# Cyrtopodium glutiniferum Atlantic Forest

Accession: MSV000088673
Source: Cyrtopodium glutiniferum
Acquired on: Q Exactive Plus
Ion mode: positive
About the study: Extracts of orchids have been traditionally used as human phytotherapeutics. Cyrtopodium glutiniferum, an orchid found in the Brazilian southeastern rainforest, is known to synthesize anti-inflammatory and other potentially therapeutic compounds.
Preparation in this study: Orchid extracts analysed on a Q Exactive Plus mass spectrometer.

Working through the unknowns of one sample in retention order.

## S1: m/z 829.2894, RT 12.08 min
80.920 = 27; 202.781 = 31; 205.048 = 271 <C9H10NaO4+>; 218.054 = 39; 293.099 = 44; 307.116 = 57 <C14H20NaO6+>; 373.049 = 35; 505.709 = 42; 541.167 = 47; 672.689 = 38; 738.178 = 41; 829.291 = 1000 <precursor>
Interpretation: Likely formula C39H50O18 ([M+Na]+, ion C39H50NaO18+). This scan alone may not settle the call.
Chance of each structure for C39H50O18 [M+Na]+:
COc1cc(C2OCC3C(c4cc(OC)c(OC(CO)C(O)c5cc(OC)c(OC6OC(CO)C(O)C(O)C6O)c(OC)c5)c(OC)c4)OCC23)cc(OC)c1O, p=17%
COc1cc(C2OCC3C(c4cc(OC)c(OC(CO)C(O)c5ccc(OC)c(OC6OC(CO)C(O)C(O)C6O)c5OC)c(OC)c4)OCC23)cc(OC)c1O (in silico), p=6%
not listed, p=77%

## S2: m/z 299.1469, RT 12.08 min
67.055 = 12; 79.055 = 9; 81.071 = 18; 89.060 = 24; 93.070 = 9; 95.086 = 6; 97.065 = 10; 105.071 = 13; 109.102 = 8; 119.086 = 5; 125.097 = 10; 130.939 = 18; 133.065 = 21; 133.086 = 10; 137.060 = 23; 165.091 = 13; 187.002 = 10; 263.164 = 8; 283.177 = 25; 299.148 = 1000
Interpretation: By mass alone: 133.086 C6H13O3+, 125.097 C8H13O+, 119.086 C9H11+, 109.102 C8H13+, 105.071 C8H9+, 97.065 C6H9O+, 95.086 C7H11+, 93.070 C7H9+, 89.060 C4H9O2+, 79.055 C6H7+, 67.055 C5H7+. Possible markers: 133.086 (polyethylene glycol unit), 89.060 (polyethylene glycol unit). Formula: undetermined. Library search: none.

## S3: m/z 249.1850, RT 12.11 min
79.055 = 220 <C6H7+>; 81.071 = 257 <C6H9+>; 91.055 = 135 <C7H7+>; 93.071 = 365 <C7H9+>; 95.086 = 222 <C7H11+>; 103.055 = 146 <C8H7+>; 105.071 = 154 <C8H9+>; 107.086 = 299 <C8H11+>; 115.055 = 144 <C9H7+>; 117.070 = 364 <C9H9+>; 119.086 = 132 <C9H11+>; 121.102 = 270 <C9H13+>; 133.101 = 145 <C10H13+>; 135.117 = 297 <C10H15+>; 145.065 = 490; 146.069 = 134; 147.117 = 141 <C11H15+>; 173.060 = 167; 189.055 = 271; 217.050 = 380; 218.054 = 155; 249.185 = 1000 <precursor>
Interpretation: The ion is C16H25O2+.

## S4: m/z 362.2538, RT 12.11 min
67.055 = 330 <C5H7+>; 69.071 = 397 <C5H9+>; 74.061 = 568 <C3H8NO+>; 81.070 = 727 <C6H9+>; 83.050 = 317 <C5H7O+>; 93.070 = 371 <C7H9+>; 95.086 = 594 <C7H11+>; 106.051 = 612 <C3H8NO3+>; 107.050 = 585 <C7H7O+>; 107.086 = 314 <C8H11+>; 109.101 = 389 <C8H13+>; 120.066 = 577 <C4H10NO3+>; 121.102 = 359 <C9H13+>; 130.065 = 326 <C9H8N+>; 144.081 = 677 <C10H10N+>; 146.061 = 571 <C9H8NO+>; 167.070 = 422 <C9H11O3+>; 174.056 = 657; 188.071 = 750; 291.196 = 1000; 309.207 = 731 <C18H29O4+>; 326.233 = 619
Interpretation: Tentative composition C18H36NO6+.
Chance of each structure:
delta14-10-PhytoF, CCC(O)C=CC1OC(C(O)CCCCCCCC(=O)O)CC1O as [M+NH4]+, p=18%
Broussonetine F, O=C(CCCCO)CCCCCCCC(O)C1NC(CO)C(O)C1O as [M+H]+, p=9%
delta14-9-PhytoF, CCC(O)C=CC(O)C1CC(O)C(CCCCCCCC(=O)O)O1 as [M+NH4]+, p=5%
not listed, p=68%

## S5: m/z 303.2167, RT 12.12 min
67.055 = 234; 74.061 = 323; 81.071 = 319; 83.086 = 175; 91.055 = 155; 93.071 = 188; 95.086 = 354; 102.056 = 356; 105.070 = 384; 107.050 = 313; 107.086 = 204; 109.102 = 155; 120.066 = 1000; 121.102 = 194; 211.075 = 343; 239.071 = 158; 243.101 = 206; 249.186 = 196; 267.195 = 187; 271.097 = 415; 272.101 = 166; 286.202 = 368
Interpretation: Tentative composition C16H31O5+. This scan alone may not settle the call.

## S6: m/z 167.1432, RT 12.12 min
67.055 = 203 <C5H7+>; 69.071 = 237 <C5H9+>; 71.050 = 369 <C4H7O+>; 73.066 = 134 <C4H9O+>; 79.055 = 206 <C6H7+>; 81.071 = 419 <C6H9+>; 84.960 = 641; 93.071 = 414 <C7H9+>; 95.086 = 1000 <C7H11+>; 102.971 = 303; 107.086 = 569 <C8H11+>; 109.102 = 271 <C8H13+>; 120.981 = 326; 121.102 = 320 <C9H13+>; 122.060 = 179; 123.045 = 174; 123.117 = 174 <C9H15+>; 126.055 = 323; 127.039 = 138; 149.133 = 423 <C11H17+>; 150.055 = 182; 167.143 = 283 <precursor>
Interpretation: Likely formula C11H18O ([M+H]+, ion C11H19O+).

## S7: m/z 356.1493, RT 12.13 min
73.029 = 128 <C3H5O2+>; 98.061 = 42; 137.060 = 122 <C8H9O2+>; 151.039 = 29 <C8H7O3+>; 167.072 = 36 <C9H11O3+>; 203.071 = 59 <C12H11O3+>; 215.071 = 32 <C13H11O3+>; 223.076 = 30 <C15H11O2+>; 253.086 = 60 <C16H13O3+>; 254.080 = 32; 265.087 = 28 <C17H13O3+>; 269.080 = 60; 270.113 = 74; 282.114 = 56 <C17H16NO3+>; 283.176 = 30; 297.111 = 30; 321.111 = 36; 325.107 = 31; 339.123 = 62 <C20H19O5+>; 340.118 = 30; 341.126 = 30 <C19H19NO5+•>; 356.150 = 1000 <precursor>
Interpretation: Tentative composition C20H22NO5+.

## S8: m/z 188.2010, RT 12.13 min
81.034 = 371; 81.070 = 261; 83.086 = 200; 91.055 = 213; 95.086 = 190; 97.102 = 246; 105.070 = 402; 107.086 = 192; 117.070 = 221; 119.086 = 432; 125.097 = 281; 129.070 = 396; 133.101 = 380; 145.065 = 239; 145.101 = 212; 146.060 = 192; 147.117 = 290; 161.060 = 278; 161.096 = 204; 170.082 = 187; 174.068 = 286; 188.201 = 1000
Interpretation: Tentative composition C11H26NO+. Much of the strong signal is not assigned to this ion.

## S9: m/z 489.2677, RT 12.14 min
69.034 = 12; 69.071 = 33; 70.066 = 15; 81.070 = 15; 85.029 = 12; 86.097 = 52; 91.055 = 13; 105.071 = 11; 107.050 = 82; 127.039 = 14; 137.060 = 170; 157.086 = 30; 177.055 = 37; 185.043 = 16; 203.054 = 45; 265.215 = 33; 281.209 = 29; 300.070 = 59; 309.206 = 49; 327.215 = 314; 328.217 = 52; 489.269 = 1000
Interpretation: Precursor loses C6H10O5 to 327.215, C6H12O6 to 309.206. By mass alone: 157.086 C8H13O3+, 107.050 C7H7O+, 86.097 C5H12N+, 69.071 C5H9+. Possible markers: 86.097 (leucine or isoleucine immonium). Formula: undetermined. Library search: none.

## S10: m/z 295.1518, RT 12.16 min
67.055 = 18 <C5H7+>; 69.071 = 8 <C5H9+>; 79.055 = 14 <C6H7+>; 81.034 = 15 <C5H5O+>; 81.071 = 29 <C6H9+>; 88.076 = 31; 93.070 = 22 <C7H9+>; 95.086 = 20 <C7H11+>; 105.070 = 15 <C8H9+>; 107.086 = 20 <C8H11+>; 109.029 = 8 <C6H5O2+>; 109.065 = 13 <C7H9O+>; 109.102 = 8 <C8H13+>; 119.086 = 19 <C9H11+>; 121.102 = 15 <C9H13+>; 137.060 = 14 <C8H9O2+>; 184.020 = 36; 240.082 = 8; 251.164 = 9 <C13H24NaO3+>; 277.144 = 15; 277.217 = 24; 295.153 = 1000 <precursor>
Interpretation: Likely formula C14H24O5 ([M+Na]+, ion C14H24NaO5+).

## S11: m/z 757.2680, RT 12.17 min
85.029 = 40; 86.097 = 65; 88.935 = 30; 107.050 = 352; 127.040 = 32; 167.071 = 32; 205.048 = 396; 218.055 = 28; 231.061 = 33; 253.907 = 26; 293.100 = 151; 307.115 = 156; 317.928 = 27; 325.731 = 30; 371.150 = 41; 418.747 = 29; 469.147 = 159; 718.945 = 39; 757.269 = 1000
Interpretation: By mass alone: 127.040 C6H7O3+, 107.050 C7H7O+, 86.097 C5H12N+, 85.029 C4H5O2+. Possible markers: 86.097 (leucine or isoleucine immonium). Formula: undetermined. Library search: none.

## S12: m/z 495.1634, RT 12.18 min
121.065 = 587 <C8H9O+>; 136.076 = 143; 137.060 = 214 <C8H9O2+>; 164.071 = 79; 177.055 = 102 <C10H9O3+>; 179.071 = 311 <C10H11O3+>; 181.086 = 120 <C10H13O3+>; 191.070 = 66 <C11H11O3+>; 195.065 = 277 <C10H11O4+>; 207.066 = 906 <C11H11O4+>; 208.037 = 99; 223.060 = 1000 <C11H11O5+>; 255.102 = 111 <C16H15O3+>; 283.097 = 350; 285.077 = 89; 300.100 = 270; 303.124 = 95 <C17H19O5+>; 315.123 = 642; 341.103 = 69 <C19H17O6+>; 344.150 = 576; 478.187 = 263; 495.164 = 702 <precursor>
Interpretation: Tentative composition C22H32KO10+. Another ion of the same compound would help confirm this.

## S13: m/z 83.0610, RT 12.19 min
53.003 = 9; 55.055 = 79; 56.050 = 102 <C3H6N+>; 83.061 = 1000 <precursor>
Interpretation: Likely formula C4H6N2 ([M+H]+, ion C4H7N2+).
Chance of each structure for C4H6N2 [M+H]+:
Fomepizole, Cc1cn[nH]c1, p=12%
4-methylimidazole, Cc1cnc[nH]1, p=6%
1-Methylimidazole, Cn1ccnc1, p=5%
2-Methylimidazole, Cc1ncc[nH]1, p=4%
not listed, p=73%

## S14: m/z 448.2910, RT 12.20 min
56.050 = 138 <C3H6N+>; 67.055 = 73 <C5H7+>; 69.071 = 77 <C5H9+>; 74.061 = 618 <C3H8NO+>; 81.071 = 109 <C6H9+>; 83.050 = 67 <C5H7O+>; 93.071 = 76 <C7H9+>; 95.050 = 79 <C6H7O+>; 102.056 = 432 <C4H8NO2+>; 107.086 = 111 <C8H11+>; 120.066 = 1000 <C4H10NO3+>; 125.097 = 306 <C8H13O+>; 275.201 = 122; 293.212 = 89; 376.249 = 113 <C22H34NO4+>; 394.260 = 532 <C22H36NO5+>; 395.263 = 193; 412.270 = 536 <C22H38NO6+>; 413.274 = 174; 430.281 = 258 <C22H40NO7+>; 431.285 = 112; 448.289 = 79 <precursor>
Interpretation: Likely formula C22H41NO8 ([M+H]+, ion C22H42NO8+).

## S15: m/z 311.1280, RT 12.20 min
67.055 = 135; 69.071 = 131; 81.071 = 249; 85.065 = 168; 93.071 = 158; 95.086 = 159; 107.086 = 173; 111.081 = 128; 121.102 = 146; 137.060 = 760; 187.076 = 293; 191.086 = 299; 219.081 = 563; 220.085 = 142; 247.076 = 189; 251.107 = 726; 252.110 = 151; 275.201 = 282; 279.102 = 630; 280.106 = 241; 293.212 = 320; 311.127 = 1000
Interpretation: Precursor loses CH4O to 279.102, C2H4O2 to 251.107. Candidate ion formulas, none certain: C19H19O4+ (score 0.87, explains 70%). Assuming C19H19O4+: fragment formulas: 279.102 C18H15O3+, 251.107 C17H15O2+, 247.076 C17H11O2+, 219.081 C16H11O+, 191.086 C15H11+, 187.076 C12H11O2+, 137.060 C8H9O2+, 121.102 C9H13+, 111.081 C7H11O+, 107.086 C8H11+, 95.086 C7H11+, 93.071 C7H9+, 85.065 C5H9O+, 81.071 C6H9+, 69.071 C5H9+, 67.055 C5H7+. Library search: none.

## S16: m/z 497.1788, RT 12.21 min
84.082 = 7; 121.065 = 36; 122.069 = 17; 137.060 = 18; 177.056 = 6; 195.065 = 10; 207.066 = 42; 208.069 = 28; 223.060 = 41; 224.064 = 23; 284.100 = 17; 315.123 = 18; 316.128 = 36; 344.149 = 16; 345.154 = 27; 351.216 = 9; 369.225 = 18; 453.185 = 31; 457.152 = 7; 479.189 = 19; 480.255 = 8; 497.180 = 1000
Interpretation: By mass alone: 121.065 C8H9O+, 84.082 C5H10N+. Possible markers: 84.082 (lysine or pipecolate immonium). Formula: undetermined. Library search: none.

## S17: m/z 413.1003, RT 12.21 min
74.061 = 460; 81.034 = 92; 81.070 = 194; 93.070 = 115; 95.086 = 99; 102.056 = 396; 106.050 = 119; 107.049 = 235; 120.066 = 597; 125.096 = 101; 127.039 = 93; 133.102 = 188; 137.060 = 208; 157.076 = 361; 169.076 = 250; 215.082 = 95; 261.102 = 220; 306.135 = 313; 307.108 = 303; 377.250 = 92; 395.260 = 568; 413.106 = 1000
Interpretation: By mass alone: 157.076 C10H9N2+, 133.102 C10H13+, 127.039 C6H7O3+, 125.096 C8H13O+, 120.066 C4H10NO3+, 107.049 C7H7O+, 106.050 C3H8NO3+, 102.056 C4H8NO2+, 95.086 C7H11+, 93.070 C7H9+, 81.070 C6H9+, 81.034 C5H5O+, 74.061 C3H8NO+. Formula: undetermined. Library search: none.

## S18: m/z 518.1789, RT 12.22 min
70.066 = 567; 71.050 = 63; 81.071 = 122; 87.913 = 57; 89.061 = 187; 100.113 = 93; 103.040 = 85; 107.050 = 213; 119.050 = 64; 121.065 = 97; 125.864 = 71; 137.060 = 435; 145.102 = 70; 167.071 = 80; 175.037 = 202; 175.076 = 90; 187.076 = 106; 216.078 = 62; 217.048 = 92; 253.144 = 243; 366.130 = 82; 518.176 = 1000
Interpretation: By mass alone: 145.102 C11H13+, 121.065 C8H9O+, 107.050 C7H7O+, 103.040 C4H7O3+, 100.113 C6H14N+, 81.071 C6H9+, 71.050 C4H7O+. Formula: undetermined. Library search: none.

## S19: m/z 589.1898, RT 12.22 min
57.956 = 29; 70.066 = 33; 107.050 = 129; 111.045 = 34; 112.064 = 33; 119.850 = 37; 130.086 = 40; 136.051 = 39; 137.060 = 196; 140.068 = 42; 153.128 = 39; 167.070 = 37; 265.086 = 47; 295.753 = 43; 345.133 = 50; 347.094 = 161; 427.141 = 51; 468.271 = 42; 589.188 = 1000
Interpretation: By mass alone: 153.128 C10H17O+, 130.086 C6H12NO2+, 111.045 C6H7O2+, 107.050 C7H7O+. Formula: undetermined. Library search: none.

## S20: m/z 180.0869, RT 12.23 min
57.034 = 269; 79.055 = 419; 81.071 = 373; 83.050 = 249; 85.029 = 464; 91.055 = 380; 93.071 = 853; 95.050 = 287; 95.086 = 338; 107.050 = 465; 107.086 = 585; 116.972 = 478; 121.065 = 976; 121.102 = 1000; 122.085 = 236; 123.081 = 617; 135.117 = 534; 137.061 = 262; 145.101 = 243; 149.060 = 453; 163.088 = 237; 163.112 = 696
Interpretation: The ion is C6H14NO5+. Another ion of the same compound would help confirm this. Much of the strong signal is not assigned to this ion.

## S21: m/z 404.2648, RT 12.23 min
55.019 = 231 <C3H3O+>; 85.029 = 73 <C4H5O2+>; 91.055 = 146 <C7H7+>; 95.086 = 121 <C7H11+>; 105.070 = 124 <C8H9+>; 107.050 = 177 <C7H7O+>; 121.065 = 357 <C8H9O+>; 134.037 = 137 <C8H6O2+•>; 137.060 = 238 <C8H9O2+>; 149.060 = 474 <C9H9O2+>; 151.039 = 437 <C8H7O3+>; 151.075 = 114 <C9H11O2+>; 161.060 = 134 <C10H9O2+>; 167.071 = 666 <C9H11O3+>; 177.055 = 177 <C10H9O3+>; 179.071 = 263 <C10H11O3+>; 181.050 = 138 <C9H9O4+>; 181.086 = 182 <C10H13O3+>; 209.081 = 1000 <C11H13O4+>; 224.165 = 124 <C13H22NO2+>; 242.093 = 175; 243.100 = 264
Interpretation: Tentative composition C20H38NO7+.

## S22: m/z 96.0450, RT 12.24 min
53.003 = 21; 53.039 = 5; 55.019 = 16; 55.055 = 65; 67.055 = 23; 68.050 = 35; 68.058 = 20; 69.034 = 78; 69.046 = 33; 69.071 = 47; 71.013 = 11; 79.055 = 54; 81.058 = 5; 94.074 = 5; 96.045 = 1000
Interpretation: Precursor loses HCN to 69.034, CO to 68.050. Formula: undetermined. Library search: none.
